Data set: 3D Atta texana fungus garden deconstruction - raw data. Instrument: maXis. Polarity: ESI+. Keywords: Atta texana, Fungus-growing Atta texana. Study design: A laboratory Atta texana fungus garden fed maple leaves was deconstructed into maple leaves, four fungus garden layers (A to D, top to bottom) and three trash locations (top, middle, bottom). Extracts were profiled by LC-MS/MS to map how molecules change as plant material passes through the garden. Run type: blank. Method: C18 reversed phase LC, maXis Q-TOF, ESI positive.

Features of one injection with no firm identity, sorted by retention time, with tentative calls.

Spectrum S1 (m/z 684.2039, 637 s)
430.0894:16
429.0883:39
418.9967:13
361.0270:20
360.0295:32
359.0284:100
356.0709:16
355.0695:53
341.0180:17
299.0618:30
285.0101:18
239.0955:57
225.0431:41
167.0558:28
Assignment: Reads as siloxane background ion. Estimated probability 0.95.

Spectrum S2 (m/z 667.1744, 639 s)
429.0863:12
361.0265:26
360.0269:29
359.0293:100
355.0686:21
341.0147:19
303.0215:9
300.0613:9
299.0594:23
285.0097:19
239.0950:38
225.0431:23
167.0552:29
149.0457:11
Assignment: Reads as siloxane background ion. Estimated probability 0.95.

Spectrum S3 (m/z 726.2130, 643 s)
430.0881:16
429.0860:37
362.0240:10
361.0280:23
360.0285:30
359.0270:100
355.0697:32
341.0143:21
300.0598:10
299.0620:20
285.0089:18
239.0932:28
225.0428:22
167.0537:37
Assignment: Reads as siloxane background ion. Estimated probability 0.95.

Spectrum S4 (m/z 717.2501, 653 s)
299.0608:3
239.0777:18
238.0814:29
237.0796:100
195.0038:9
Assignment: Candidate ion formulas, none certain: C35H45N2O10S2+ (score 0.09, explains 100%).

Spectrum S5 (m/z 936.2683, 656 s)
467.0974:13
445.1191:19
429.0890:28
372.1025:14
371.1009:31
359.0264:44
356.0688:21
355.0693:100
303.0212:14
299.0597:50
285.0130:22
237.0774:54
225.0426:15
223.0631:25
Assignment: Reads as siloxane background ion. Estimated probability 0.95.

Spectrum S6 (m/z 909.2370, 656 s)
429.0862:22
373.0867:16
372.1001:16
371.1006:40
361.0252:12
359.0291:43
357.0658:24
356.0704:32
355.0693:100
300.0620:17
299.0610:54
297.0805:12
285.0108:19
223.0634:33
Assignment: Reads as siloxane background ion. Estimated probability 0.95.

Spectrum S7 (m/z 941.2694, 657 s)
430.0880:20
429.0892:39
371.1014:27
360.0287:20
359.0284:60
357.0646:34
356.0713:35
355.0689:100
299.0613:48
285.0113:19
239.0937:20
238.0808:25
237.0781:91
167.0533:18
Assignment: Reads as siloxane background ion. Estimated probability 0.95.

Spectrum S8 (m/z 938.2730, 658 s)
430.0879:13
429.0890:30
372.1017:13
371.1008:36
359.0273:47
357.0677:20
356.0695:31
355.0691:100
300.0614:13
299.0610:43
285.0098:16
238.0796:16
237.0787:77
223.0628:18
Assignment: Reads as siloxane background ion. Estimated probability 0.95.

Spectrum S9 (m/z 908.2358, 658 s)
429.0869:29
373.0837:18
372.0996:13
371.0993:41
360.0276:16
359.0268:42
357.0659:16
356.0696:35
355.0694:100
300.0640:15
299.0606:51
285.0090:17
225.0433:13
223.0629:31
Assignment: Reads as siloxane background ion. Estimated probability 0.95.

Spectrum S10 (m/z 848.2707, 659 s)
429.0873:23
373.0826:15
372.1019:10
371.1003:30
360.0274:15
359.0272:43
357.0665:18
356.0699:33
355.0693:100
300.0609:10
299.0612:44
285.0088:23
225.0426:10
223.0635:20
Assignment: Reads as siloxane background ion. Estimated probability 0.95.

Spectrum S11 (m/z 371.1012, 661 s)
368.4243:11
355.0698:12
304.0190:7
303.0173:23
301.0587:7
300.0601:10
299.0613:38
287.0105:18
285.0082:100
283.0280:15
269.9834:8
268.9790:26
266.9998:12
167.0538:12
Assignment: Reads as siloxane background ion. Estimated probability 0.95.

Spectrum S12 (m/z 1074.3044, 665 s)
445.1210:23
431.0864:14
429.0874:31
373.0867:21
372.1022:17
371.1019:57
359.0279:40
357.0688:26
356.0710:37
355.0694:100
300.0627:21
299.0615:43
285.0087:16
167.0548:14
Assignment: Reads as siloxane background ion. Estimated probability 0.95.

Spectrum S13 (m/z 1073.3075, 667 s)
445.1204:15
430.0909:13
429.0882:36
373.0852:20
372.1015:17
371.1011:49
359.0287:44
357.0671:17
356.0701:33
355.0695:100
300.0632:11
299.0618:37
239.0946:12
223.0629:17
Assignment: Reads as siloxane background ion. Estimated probability 0.95.

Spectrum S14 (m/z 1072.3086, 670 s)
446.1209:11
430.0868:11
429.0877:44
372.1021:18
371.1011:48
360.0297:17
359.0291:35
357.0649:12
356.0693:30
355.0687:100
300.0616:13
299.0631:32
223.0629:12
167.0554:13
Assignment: Reads as siloxane background ion. Estimated probability 0.95.

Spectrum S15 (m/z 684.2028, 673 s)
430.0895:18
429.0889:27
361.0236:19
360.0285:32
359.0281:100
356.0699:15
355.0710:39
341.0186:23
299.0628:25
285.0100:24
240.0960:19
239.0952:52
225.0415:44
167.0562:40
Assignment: Reads as siloxane background ion. Estimated probability 0.95.

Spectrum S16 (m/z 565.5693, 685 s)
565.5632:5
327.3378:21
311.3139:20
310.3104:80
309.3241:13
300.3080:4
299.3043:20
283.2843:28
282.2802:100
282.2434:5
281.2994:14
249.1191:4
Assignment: [M+H]+ of C36H72N2O2; probably N-[2-(hexadecanoylamino)ethyl]octadecanamide, CCCCCCCCCCCCCCCCCC(=O)NCCNC(=O)CCCCCCCCCCCCCCC or a near isomer. Likely class: Fatty Acyls. Estimated probability 0.73.
Candidates for C36H72N2O2 [M+H]+, with the chance of each: 0.73 N-[2-(hexadecanoylamino)ethyl]octadecanamide, CCCCCCCCCCCCCCCCCC(=O)NCCNC(=O)CCCCCCCCCCCCCCC; 0.27 not listed
Annotated peaks: 282.2434 C17H32NO2+; 282.2802 C18H36NO+; 299.3043 C18H39N2O+; 310.3104 C20H40NO+; 327.3378 C20H43N2O+; 565.5632 precursor

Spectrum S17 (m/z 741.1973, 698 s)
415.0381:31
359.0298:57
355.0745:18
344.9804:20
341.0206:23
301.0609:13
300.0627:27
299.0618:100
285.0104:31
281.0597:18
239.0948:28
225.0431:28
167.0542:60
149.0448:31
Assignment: Reads as siloxane background ion. Estimated probability 0.95.

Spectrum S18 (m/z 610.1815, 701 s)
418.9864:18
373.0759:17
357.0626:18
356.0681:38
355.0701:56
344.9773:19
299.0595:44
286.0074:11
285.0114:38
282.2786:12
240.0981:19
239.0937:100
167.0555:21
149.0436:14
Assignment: Reads as siloxane background ion. A better scan would help confirm this. Estimated probability 0.93.

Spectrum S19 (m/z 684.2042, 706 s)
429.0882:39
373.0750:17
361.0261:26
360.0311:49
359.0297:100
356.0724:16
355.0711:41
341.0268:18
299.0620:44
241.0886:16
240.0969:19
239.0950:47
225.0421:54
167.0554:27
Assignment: Reads as siloxane background ion. Estimated probability 0.95.

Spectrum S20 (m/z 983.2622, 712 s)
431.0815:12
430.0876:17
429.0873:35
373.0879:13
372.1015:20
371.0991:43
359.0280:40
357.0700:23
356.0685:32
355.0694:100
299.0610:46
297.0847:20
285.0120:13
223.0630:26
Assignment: Reads as siloxane background ion. Estimated probability 0.95.

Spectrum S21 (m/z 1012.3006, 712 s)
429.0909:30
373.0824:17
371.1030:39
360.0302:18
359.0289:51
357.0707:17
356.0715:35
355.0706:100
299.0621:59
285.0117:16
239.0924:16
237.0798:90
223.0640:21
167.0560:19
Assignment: Reads as siloxane background ion. Estimated probability 0.95.

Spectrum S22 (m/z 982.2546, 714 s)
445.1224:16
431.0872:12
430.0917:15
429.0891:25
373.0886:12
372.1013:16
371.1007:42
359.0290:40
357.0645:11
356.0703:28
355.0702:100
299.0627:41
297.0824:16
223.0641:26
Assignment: Reads as siloxane background ion. Estimated probability 0.95.

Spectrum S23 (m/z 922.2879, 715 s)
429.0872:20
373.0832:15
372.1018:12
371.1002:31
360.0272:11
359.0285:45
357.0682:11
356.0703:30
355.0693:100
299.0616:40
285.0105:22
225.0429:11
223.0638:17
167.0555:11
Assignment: Reads as siloxane background ion. Estimated probability 0.95.

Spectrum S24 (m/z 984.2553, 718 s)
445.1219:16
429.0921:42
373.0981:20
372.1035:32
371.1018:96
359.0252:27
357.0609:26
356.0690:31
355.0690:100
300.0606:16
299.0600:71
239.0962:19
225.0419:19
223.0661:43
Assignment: Reads as siloxane background ion. Estimated probability 0.95.

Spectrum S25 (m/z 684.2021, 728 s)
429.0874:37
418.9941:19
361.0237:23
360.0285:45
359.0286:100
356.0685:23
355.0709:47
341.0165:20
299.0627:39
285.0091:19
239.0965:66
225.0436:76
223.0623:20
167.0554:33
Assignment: Reads as siloxane background ion. Estimated probability 0.95.

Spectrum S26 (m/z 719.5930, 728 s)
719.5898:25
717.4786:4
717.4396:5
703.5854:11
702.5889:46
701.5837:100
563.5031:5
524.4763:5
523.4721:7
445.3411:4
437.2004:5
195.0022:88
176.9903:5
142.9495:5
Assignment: C46H80NaO4+; most likely C46H80O4 as [M+Na]+. No structure assigned. A better scan would help confirm this. Estimated probability 0.74.
Annotated peaks: 523.4721 C33H63O4+; 701.5837 C46H78NaO3+; 719.5898 precursor

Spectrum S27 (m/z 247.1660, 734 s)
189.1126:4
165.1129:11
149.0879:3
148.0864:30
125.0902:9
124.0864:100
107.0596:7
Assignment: Tentative composition C12H19N6+. Estimated probability 0.74.
Annotated peaks: 107.0596 C6H7N2+; 124.0864 C6H10N3+; 148.0864 C8H10N3+; 165.1129 C8H13N4+; 189.1126 C10H13N4+

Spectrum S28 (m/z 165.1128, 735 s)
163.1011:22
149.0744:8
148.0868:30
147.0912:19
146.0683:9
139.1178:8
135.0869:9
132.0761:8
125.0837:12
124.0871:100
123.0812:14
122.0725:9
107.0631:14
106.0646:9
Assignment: Ion formula C8H13N4+; adduct and structure open. A better scan would help confirm this. Estimated probability 0.98.
Annotated peaks: 106.0646 C7H8N+; 124.0871 C6H10N3+; 148.0868 C8H10N3+

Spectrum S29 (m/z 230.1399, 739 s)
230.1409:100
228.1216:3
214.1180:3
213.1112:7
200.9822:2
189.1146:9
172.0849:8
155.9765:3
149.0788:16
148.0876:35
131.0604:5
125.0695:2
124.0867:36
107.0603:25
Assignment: Ion formula C12H16N5+; adduct and structure open. Likely class: Diazines. A better scan would help confirm this. Estimated probability 0.98.
Annotated peaks: 107.0603 C6H7N2+; 124.0867 C6H10N3+; 131.0604 C8H7N2+; 148.0876 C8H10N3+; 230.1409 precursor
